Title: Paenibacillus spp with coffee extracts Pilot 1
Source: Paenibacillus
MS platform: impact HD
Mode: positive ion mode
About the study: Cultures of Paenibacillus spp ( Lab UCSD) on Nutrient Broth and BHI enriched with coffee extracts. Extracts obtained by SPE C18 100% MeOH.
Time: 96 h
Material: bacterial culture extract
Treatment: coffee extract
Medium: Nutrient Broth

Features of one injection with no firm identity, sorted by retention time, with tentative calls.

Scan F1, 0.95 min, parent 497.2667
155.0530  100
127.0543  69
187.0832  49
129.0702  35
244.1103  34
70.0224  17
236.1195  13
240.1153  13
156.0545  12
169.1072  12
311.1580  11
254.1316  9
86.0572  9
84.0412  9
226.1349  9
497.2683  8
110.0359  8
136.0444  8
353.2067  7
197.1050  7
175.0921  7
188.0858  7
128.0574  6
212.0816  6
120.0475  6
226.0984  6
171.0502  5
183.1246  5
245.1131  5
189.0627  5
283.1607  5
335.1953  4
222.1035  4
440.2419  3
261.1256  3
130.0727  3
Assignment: Fragments with one fitting formula: 127.0543 C10H7+. Formula: undetermined. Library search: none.

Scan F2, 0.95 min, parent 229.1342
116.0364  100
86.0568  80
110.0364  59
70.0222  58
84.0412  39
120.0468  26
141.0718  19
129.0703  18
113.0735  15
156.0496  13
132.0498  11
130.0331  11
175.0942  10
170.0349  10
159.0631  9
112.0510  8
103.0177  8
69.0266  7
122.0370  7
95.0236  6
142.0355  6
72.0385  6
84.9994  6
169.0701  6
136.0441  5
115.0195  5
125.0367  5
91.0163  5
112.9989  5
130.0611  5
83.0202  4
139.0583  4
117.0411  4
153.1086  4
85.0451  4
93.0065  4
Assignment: Fragments with one fitting formula: 95.0236 C4H3N2O+. Formula: undetermined. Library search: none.

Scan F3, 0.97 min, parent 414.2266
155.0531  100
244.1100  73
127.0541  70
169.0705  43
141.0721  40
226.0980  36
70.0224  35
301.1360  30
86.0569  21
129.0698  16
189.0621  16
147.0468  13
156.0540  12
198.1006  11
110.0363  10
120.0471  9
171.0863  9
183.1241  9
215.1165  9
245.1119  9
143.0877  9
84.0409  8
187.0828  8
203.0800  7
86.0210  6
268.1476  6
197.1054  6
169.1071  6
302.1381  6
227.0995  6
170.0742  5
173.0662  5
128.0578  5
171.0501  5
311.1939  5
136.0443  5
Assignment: Fragments with one fitting formula: 127.0541 C10H7+. Formula: undetermined. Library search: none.

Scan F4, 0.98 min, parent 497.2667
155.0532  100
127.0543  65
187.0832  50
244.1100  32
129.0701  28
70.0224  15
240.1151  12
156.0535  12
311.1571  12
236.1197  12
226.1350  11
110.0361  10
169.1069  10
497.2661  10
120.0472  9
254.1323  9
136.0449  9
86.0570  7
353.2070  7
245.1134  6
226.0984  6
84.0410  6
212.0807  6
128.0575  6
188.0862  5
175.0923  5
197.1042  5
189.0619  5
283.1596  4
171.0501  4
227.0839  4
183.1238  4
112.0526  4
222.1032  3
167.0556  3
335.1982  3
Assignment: Fragments with one fitting formula: 127.0543 C10H7+. Formula: undetermined. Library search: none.

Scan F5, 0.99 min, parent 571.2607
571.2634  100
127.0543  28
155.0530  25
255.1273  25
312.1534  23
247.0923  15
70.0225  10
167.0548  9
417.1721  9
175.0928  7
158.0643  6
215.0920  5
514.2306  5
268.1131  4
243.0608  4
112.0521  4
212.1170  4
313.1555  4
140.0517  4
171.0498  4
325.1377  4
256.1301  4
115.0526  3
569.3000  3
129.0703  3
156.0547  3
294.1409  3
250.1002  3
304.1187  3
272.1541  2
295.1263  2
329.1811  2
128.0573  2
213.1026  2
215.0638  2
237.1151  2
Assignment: Fragments with one fitting formula: 127.0543 C10H7+. Formula: undetermined. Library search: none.

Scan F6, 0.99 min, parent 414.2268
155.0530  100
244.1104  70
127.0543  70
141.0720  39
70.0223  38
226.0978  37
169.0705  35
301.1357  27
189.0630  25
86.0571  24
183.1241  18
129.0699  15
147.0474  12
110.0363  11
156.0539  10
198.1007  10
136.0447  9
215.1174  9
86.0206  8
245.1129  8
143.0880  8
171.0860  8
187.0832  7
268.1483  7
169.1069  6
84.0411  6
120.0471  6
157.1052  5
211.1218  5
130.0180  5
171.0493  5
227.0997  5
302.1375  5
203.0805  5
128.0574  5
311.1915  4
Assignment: Fragments with one fitting formula: 127.0543 C10H7+. Formula: undetermined. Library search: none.

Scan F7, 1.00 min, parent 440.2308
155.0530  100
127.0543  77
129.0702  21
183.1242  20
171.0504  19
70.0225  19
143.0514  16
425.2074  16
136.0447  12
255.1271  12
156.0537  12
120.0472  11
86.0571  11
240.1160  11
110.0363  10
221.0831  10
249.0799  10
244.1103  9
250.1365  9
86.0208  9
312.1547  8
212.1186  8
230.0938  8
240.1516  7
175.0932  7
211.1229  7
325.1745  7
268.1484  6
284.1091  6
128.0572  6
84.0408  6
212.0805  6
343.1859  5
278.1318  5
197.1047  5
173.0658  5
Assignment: Fragments with one fitting formula: 127.0543 C10H7+. Formula: undetermined. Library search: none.

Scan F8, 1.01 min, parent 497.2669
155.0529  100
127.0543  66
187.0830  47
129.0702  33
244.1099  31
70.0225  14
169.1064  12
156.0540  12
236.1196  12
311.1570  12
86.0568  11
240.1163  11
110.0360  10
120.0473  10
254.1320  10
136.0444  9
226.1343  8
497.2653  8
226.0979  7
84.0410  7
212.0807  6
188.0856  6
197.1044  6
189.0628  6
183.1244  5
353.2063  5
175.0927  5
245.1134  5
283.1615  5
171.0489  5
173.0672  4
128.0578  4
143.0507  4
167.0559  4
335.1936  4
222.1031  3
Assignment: Fragments with one fitting formula: 127.0543 C10H7+. Formula: undetermined. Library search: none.

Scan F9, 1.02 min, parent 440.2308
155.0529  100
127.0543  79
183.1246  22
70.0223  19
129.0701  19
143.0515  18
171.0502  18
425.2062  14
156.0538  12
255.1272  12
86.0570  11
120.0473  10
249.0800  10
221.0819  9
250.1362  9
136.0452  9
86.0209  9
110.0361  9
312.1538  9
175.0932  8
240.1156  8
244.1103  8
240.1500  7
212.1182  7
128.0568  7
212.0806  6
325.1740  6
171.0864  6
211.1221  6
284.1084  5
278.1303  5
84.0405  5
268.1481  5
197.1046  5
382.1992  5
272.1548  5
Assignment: Fragments with one fitting formula: 127.0543 C10H7+. Formula: undetermined. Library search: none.

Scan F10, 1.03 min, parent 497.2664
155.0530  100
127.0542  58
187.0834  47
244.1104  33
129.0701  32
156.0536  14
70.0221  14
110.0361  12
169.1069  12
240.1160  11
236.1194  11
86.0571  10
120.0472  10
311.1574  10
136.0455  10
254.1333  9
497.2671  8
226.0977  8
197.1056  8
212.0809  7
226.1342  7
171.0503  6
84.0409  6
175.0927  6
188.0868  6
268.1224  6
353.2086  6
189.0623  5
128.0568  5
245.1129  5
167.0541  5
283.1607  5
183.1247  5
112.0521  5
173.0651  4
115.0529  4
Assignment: Fragments with one fitting formula: 127.0542 C10H7+. Formula: undetermined. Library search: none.

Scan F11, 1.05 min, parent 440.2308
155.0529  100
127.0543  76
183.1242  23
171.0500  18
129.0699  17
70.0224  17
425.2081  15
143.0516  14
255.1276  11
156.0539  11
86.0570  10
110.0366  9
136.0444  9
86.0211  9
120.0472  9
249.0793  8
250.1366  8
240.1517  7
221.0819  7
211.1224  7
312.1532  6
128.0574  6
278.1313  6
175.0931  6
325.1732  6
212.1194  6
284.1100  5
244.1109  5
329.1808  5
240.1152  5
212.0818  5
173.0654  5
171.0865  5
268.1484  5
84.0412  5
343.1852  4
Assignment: Fragments with one fitting formula: 127.0543 C10H7+. Formula: undetermined. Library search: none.

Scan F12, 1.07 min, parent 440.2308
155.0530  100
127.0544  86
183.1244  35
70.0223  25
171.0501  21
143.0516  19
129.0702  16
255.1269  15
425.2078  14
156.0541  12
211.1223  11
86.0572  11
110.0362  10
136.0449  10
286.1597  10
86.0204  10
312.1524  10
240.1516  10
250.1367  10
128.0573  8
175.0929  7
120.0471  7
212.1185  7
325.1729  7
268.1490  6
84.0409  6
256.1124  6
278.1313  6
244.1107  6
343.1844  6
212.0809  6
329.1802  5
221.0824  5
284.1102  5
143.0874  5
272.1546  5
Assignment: Fragments with one fitting formula: 127.0544 C10H7+. Formula: undetermined. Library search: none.

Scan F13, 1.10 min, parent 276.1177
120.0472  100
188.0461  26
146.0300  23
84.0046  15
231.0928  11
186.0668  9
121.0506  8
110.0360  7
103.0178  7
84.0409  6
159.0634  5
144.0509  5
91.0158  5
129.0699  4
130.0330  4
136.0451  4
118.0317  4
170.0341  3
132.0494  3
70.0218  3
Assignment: Formula candidates: C14H18N3OS+, score 0.60. If right, neutral C14H17N3OS, [M+H]+. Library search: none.

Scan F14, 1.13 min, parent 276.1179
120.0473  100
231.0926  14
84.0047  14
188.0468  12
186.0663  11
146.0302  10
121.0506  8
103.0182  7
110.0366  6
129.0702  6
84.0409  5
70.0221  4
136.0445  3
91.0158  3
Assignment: Formula candidates: C14H18N3OS+, score 0.61. If right, neutral C14H17N3OS, [M+H]+. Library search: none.

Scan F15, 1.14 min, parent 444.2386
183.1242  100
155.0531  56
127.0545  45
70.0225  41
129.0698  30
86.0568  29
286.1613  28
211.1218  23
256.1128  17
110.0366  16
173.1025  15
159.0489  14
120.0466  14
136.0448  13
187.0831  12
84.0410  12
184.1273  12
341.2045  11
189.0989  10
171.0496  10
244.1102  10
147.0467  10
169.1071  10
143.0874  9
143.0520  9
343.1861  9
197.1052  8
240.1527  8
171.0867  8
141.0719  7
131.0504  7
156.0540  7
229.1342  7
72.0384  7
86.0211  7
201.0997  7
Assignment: Fragments with one fitting formula: 173.1025 C6H13N4O2+, 127.0545 C10H7+. Formula: undetermined. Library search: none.
